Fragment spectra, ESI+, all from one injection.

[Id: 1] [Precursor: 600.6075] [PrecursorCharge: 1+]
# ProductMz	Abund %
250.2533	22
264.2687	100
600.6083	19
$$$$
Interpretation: Best ion formula, uncertain: C41H78NO+. This ion alone may not settle the call. RT 1501 s.
Peak assignments: m/z 250.2533 C17H32N+ | m/z 264.2687 C18H34N+ | m/z 600.6083 C41H78NO+ (precursor)

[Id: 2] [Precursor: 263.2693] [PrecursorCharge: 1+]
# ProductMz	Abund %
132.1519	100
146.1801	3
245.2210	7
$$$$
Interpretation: Best ion formula, uncertain: C14H35N2O2+. This scan alone may not settle the call. Some main peaks are unassigned, so the spectrum may be mixed. RT 1501 s.

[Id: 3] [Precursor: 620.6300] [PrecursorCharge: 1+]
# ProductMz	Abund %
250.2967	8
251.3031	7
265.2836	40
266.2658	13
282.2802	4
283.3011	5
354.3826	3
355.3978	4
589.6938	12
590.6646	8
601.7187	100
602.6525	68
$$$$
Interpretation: Reads as inorganic or metal-containing ion. RT 1500 s.

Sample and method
Organism or sample type: Homo sapiens
MS platform: LTQ Velos ETD
Method: LC-MS/MS lipidomics positive mode
Material: blood plasma
Clinical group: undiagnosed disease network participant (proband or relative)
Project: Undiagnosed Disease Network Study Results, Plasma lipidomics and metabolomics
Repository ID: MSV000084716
